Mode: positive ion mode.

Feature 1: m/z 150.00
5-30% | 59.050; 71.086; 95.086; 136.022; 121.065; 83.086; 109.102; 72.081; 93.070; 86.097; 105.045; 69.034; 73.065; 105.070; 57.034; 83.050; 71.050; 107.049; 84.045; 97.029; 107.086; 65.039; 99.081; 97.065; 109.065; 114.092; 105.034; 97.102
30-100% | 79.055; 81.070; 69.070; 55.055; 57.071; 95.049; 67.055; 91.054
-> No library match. Formula: undetermined. Elutes at 50 s.

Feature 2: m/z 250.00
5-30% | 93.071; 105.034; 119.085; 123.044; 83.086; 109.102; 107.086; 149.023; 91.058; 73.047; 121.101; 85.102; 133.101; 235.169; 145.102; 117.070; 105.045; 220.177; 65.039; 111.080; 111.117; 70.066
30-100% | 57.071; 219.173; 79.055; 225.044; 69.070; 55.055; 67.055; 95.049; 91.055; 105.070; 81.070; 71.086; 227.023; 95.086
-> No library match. Formula: undetermined. Fragments with one fitting formula: 95.049 C6H7O+. Elutes at 51 s.

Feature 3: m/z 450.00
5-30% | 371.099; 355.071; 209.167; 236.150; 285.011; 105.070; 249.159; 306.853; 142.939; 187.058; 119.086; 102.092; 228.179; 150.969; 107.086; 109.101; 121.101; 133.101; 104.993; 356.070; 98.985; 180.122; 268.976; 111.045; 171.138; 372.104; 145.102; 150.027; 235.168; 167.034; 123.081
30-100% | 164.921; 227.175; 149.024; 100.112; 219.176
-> Reads as inorganic or metal-containing ion. This scan alone may not settle the call. Estimated probability 0.78. Elutes at 52 s.

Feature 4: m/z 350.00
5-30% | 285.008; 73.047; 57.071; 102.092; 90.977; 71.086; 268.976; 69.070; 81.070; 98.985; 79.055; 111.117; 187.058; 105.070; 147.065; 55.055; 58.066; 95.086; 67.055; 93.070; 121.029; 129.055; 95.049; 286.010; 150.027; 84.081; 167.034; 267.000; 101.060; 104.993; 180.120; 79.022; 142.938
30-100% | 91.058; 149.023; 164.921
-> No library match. Formula: undetermined. Fragments with one fitting formula: 129.055 C6H9O3+, 111.117 C8H15+, 105.070 C8H9+, 102.092 C5H12NO+, 101.060 C5H9O2+, 95.049 C6H7O+, 93.070 C7H9+, 84.081 C5H10N+, 81.070 C6H9+, 69.070 C5H9+, 67.055 C5H7+. Elutes at 53 s.

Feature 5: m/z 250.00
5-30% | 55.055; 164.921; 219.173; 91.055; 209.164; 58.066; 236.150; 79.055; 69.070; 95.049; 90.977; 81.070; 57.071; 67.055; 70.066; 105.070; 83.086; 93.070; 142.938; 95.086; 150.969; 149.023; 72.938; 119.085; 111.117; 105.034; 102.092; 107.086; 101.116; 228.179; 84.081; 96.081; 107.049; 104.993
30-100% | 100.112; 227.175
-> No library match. Formula: undetermined. Fragments with one fitting formula: 95.049 C6H7O+. Elutes at 52 s.

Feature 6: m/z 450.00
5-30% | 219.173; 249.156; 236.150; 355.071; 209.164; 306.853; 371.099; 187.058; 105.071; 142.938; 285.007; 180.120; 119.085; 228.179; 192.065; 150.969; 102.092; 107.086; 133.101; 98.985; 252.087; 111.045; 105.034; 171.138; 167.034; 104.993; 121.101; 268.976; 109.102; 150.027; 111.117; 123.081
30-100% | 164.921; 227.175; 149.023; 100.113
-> Reads as inorganic or metal-containing ion. This scan alone may not settle the call. Estimated probability 0.78. Elutes at 53 s.

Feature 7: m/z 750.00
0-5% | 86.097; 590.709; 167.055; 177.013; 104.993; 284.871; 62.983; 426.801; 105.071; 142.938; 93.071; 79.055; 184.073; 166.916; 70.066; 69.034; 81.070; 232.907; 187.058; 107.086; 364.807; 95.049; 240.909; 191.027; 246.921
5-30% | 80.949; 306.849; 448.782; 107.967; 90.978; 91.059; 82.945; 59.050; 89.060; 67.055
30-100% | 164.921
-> Reads as siloxane background ion. This scan alone may not settle the call. Estimated probability 0.93. Elutes at 53 s.

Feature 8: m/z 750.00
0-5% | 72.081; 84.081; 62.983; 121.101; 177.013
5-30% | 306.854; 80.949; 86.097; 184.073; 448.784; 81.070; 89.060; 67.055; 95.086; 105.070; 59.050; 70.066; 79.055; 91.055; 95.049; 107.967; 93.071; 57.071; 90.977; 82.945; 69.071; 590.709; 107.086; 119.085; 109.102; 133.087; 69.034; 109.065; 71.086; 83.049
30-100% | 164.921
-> Reads as siloxane background ion. This scan alone may not settle the call. Estimated probability 0.93. Elutes at 52 s.

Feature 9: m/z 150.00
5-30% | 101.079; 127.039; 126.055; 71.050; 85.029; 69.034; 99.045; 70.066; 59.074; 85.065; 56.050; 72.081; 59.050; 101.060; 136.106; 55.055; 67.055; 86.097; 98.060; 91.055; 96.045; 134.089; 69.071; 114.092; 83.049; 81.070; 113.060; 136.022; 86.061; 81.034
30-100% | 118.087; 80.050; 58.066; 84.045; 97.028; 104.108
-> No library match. Formula: undetermined. Fragments with one fitting formula: 85.029 C4H5O2+. Elutes at 53 s.

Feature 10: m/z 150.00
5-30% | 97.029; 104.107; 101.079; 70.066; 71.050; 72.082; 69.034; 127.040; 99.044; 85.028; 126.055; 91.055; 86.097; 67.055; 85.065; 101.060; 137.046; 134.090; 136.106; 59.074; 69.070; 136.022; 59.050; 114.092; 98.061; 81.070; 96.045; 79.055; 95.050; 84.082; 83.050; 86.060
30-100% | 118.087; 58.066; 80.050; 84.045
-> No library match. Formula: undetermined. Fragments with one fitting formula: 85.028 C4H5O2+. Elutes at 52 s.

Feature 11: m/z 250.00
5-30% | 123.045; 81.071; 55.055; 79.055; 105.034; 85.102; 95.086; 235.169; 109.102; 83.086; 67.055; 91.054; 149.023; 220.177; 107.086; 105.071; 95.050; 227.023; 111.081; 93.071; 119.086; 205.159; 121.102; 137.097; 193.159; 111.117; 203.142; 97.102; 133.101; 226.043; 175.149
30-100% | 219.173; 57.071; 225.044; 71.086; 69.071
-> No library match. Formula: undetermined. Elutes at 51 s.

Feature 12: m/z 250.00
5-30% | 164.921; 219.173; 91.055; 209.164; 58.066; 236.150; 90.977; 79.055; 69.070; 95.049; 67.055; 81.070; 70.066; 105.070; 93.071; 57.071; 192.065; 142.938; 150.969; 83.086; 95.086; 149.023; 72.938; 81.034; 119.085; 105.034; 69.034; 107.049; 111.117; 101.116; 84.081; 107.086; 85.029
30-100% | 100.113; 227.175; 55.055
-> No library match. Formula: undetermined. Fragments with one fitting formula: 95.049 C6H7O+. Elutes at 53 s.

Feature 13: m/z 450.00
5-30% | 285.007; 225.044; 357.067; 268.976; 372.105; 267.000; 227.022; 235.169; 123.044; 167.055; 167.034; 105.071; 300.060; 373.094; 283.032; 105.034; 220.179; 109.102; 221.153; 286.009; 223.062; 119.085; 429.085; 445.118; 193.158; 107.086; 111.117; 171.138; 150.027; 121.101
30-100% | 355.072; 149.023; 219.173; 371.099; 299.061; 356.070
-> Reads as inorganic or metal-containing ion. This scan alone may not settle the call. Estimated probability 0.78. Elutes at 51 s.

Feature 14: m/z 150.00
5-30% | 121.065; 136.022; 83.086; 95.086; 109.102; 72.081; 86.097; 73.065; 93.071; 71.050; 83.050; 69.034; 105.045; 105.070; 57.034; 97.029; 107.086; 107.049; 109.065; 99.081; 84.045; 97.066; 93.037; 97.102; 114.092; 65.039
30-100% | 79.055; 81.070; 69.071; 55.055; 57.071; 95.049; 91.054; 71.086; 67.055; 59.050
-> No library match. Formula: undetermined. Elutes at 51 s.

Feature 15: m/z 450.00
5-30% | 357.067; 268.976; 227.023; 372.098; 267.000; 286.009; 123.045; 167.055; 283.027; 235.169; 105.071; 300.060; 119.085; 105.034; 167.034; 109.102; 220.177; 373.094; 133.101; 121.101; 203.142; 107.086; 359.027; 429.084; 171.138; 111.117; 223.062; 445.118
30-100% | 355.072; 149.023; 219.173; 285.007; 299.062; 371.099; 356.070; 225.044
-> Reads as inorganic or metal-containing ion. This scan alone may not settle the call. Estimated probability 0.78. Elutes at 50 s.

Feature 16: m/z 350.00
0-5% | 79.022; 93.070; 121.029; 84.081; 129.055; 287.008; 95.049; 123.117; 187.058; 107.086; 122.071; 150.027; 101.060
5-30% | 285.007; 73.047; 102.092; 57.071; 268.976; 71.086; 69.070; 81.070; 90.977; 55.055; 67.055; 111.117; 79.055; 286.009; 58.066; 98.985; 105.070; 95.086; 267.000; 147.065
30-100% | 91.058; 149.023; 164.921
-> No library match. Formula: undetermined. Fragments with one fitting formula: 111.117 C8H15+, 105.070 C8H9+, 102.092 C5H12NO+, 95.086 C7H11+, 81.070 C6H9+, 67.055 C5H7+. Elutes at 52 s.

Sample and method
Study organism: Water
This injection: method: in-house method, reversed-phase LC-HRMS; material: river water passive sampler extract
